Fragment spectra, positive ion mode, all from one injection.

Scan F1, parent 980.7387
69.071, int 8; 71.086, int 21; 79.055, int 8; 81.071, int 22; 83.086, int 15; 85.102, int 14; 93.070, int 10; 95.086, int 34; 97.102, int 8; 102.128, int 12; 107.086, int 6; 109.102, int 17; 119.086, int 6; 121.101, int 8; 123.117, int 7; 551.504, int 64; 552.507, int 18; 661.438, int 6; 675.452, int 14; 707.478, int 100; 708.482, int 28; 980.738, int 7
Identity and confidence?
Low-mass fragments fit 123.117 C9H15+, 119.086 C9H11+, 109.102 C8H13+, 107.086 C8H11+, 102.128 C6H16N+, 97.102 C7H13+, 95.086 C7H11+, 93.070 C7H9+, 85.102 C6H13+, 83.086 C6H11+, 81.071 C6H9+, 79.055 C6H7+, 71.086 C5H11+, 69.071 C5H9+. RT 939 s.

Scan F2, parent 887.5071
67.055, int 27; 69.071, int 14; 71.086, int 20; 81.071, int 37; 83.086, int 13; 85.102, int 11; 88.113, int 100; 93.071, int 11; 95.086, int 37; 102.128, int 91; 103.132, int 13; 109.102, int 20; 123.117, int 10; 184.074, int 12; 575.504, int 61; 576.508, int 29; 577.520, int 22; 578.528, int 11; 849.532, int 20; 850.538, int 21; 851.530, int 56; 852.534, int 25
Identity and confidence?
Neutral losses: HCl to 851.530. Low-mass fragments fit 123.117 C9H15+, 109.102 C8H13+, 102.128 C6H16N+, 95.086 C7H11+, 93.071 C7H9+, 88.113 C5H14N+, 85.102 C6H13+, 83.086 C6H11+, 81.071 C6H9+, 71.086 C5H11+, 69.071 C5H9+, 67.055 C5H7+. RT 940 s.

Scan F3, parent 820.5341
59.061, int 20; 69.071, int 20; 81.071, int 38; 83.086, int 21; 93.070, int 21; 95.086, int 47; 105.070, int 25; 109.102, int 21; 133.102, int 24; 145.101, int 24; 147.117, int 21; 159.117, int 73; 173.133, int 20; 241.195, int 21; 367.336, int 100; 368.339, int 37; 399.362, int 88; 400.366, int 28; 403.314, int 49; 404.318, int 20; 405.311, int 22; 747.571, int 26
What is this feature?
Low-mass fragments fit 133.102 C10H13+, 109.102 C8H13+, 105.070 C8H9+, 95.086 C7H11+, 93.070 C7H9+, 83.086 C6H11+, 81.071 C6H9+, 69.071 C5H9+, 59.061 C2H7N2+. RT 942 s.

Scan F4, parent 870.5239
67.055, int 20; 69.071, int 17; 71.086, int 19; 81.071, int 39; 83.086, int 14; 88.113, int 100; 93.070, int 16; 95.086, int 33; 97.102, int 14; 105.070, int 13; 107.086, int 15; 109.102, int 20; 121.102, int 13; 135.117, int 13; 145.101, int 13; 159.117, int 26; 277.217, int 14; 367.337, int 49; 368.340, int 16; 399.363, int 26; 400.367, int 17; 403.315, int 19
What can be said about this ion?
Tentative composition C47H78NNaO10P+. Another ion of the same compound would help confirm this. RT 942 s.
Annotated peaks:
  m/z 159.117 C12H15+
  m/z 145.101 C11H13+
  m/z 135.117 C10H15+
  m/z 121.102 C9H13+
  m/z 109.102 C8H13+
  m/z 107.086 C8H11+
  m/z 105.070 C8H9+
  m/z 97.102 C7H13+
  m/z 95.086 C7H11+
  m/z 93.070 C7H9+
  m/z 88.113 C5H14N+
  m/z 83.086 C6H11+
  m/z 81.071 C6H9+
  m/z 71.086 C5H11+
  m/z 69.071 C5H9+
  m/z 67.055 C5H7+

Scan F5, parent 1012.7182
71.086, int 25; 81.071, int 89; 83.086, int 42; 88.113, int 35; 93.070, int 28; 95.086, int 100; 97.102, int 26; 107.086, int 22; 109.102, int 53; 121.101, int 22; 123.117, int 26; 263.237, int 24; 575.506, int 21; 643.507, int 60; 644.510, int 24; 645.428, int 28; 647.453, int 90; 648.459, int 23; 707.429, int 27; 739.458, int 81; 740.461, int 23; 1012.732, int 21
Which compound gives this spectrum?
Low-mass fragments fit 123.117 C9H15+, 121.101 C9H13+, 109.102 C8H13+, 107.086 C8H11+, 97.102 C7H13+, 95.086 C7H11+, 93.070 C7H9+, 88.113 C5H14N+, 83.086 C6H11+, 81.071 C6H9+, 71.086 C5H11+. RT 942 s.

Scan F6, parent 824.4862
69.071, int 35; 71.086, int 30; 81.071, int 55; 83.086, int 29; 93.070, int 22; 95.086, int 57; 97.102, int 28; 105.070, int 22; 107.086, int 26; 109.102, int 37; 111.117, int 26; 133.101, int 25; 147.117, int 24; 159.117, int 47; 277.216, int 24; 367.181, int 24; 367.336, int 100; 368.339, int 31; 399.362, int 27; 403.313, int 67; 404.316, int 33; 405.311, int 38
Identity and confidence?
Low-mass fragments fit 111.117 C8H15+, 109.102 C8H13+, 107.086 C8H11+, 105.070 C8H9+, 97.102 C7H13+, 95.086 C7H11+, 93.070 C7H9+, 83.086 C6H11+, 81.071 C6H9+, 71.086 C5H11+, 69.071 C5H9+. RT 942 s.

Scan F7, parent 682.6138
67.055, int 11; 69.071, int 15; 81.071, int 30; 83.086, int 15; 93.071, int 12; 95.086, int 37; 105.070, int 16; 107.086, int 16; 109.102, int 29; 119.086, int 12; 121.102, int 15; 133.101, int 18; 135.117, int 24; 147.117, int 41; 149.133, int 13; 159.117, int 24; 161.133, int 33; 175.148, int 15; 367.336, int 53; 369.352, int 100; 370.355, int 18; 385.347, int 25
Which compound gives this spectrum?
Probably CE 18:2;O, C45H76O3, as [M+NH4]+. RT 942 s.
Annotated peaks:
  m/z 385.347 C27H45O+
  m/z 369.352 C27H45+
  m/z 367.336 C27H43+
  m/z 175.148 C13H19+
  m/z 161.133 C12H17+
  m/z 159.117 C12H15+
  m/z 149.133 C11H17+
  m/z 147.117 C11H15+
  m/z 135.117 C10H15+
  m/z 133.101 C10H13+
  m/z 121.102 C9H13+
  m/z 119.086 C9H11+
  m/z 109.102 C8H13+
  m/z 107.086 C8H11+
  m/z 105.070 C8H9+
  m/z 95.086 C7H11+
  m/z 93.071 C7H9+
  m/z 83.086 C6H11+
  m/z 81.071 C6H9+
  m/z 69.071 C5H9+
  m/z 67.055 C5H7+

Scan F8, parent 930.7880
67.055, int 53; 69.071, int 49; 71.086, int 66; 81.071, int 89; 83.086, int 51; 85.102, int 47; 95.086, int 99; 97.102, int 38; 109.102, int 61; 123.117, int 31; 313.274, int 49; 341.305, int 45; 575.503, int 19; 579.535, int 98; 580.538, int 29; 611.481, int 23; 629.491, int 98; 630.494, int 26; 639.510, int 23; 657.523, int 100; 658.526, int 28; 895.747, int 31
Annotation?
Low-mass fragments fit 123.117 C9H15+, 109.102 C8H13+, 97.102 C7H13+, 95.086 C7H11+, 85.102 C6H13+, 83.086 C6H11+, 81.071 C6H9+, 71.086 C5H11+, 69.071 C5H9+, 67.055 C5H7+. RT 942 s.

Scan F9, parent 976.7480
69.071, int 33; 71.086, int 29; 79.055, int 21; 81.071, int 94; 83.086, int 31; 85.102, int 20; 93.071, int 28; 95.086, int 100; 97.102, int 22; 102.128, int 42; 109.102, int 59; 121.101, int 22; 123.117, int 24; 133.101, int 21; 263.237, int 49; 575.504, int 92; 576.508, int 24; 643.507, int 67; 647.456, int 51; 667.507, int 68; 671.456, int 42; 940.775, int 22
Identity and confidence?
Neutral losses: HCl to 940.775. Low-mass fragments fit 109.102 C8H13+, 102.128 C6H16N+, 97.102 C7H13+, 95.086 C7H11+, 93.071 C7H9+, 85.102 C6H13+, 83.086 C6H11+, 81.071 C6H9+, 79.055 C6H7+, 71.086 C5H11+, 69.071 C5H9+. RT 942 s.

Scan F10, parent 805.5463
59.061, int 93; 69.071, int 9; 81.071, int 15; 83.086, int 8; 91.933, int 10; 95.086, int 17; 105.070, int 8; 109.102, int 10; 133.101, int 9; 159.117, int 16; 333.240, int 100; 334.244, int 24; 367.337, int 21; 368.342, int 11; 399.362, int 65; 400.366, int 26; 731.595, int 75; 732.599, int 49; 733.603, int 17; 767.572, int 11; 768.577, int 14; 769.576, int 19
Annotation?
Neutral losses: HCl to 769.576. Low-mass fragments fit 109.102 C8H13+, 105.070 C8H9+, 95.086 C7H11+, 83.086 C6H11+, 81.071 C6H9+, 69.071 C5H9+, 59.061 C2H7N2+. RT 943 s.

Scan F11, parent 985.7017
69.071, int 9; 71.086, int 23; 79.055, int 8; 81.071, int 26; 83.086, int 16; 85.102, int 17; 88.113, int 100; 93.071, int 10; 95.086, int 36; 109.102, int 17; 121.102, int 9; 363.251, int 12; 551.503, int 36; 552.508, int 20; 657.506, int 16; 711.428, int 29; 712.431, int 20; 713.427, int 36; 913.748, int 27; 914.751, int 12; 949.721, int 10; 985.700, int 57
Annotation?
Low-mass fragments fit 121.102 C9H13+, 109.102 C8H13+, 95.086 C7H11+, 93.071 C7H9+, 88.113 C5H14N+, 85.102 C6H13+, 83.086 C6H11+, 81.071 C6H9+, 79.055 C6H7+, 71.086 C5H11+, 69.071 C5H9+. RT 943 s.

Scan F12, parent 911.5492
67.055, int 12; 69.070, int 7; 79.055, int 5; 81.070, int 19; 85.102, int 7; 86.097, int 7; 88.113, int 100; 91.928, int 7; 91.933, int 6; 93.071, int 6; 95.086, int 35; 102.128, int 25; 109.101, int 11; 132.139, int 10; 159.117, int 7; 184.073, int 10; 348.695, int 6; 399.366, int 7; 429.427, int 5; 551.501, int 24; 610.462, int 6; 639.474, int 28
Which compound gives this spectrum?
Low-mass fragments fit 132.139 C7H18NO+, 109.101 C8H13+, 102.128 C6H16N+, 95.086 C7H11+, 93.071 C7H9+, 88.113 C5H14N+, 86.097 C5H12N+, 85.102 C6H13+, 81.070 C6H9+, 79.055 C6H7+, 69.070 C5H9+, 67.055 C5H7+. RT 943 s.

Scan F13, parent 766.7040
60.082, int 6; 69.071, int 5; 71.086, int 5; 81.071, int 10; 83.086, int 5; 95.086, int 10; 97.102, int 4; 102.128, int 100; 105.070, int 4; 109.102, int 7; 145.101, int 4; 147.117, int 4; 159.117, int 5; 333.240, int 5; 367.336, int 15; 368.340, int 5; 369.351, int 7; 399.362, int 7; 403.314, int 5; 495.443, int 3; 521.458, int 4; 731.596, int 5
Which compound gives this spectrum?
Low-mass fragments fit 109.102 C8H13+, 102.128 C6H16N+, 95.086 C7H11+, 81.071 C6H9+, 69.071 C5H9+, 60.082 C3H10N+. RT 943 s.

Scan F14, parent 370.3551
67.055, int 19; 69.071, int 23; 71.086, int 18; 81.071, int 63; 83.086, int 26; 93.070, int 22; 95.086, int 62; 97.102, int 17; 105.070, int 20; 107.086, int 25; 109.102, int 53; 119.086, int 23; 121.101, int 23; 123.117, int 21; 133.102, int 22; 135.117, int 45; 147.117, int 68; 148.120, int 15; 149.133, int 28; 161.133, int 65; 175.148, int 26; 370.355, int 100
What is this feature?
Ion formula C27H45+; adduct and structure open. Class: Steroids and steroid derivatives. The selected precursor is its M+1 isotope peak. RT 943 s.

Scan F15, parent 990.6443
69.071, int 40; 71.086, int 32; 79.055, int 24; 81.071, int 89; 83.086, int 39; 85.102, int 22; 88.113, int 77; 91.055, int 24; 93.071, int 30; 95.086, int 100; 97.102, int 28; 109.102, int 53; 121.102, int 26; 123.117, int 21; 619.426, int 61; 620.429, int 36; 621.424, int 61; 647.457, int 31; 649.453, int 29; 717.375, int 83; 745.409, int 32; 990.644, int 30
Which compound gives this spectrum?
Low-mass fragments fit 123.117 C9H15+, 121.102 C9H13+, 109.102 C8H13+, 97.102 C7H13+, 95.086 C7H11+, 93.071 C7H9+, 91.055 C7H7+, 88.113 C5H14N+, 85.102 C6H13+, 83.086 C6H11+, 81.071 C6H9+, 79.055 C6H7+, 71.086 C5H11+, 69.071 C5H9+. RT 944 s.

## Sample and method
Sample origin: Homo sapiens
MS platform: Q-Exactive
Preparation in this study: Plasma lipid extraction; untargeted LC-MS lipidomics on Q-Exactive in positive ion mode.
Method: positive mode LC-MS, Q-Exactive
Material: plasma
Clinical group: normal control
Title: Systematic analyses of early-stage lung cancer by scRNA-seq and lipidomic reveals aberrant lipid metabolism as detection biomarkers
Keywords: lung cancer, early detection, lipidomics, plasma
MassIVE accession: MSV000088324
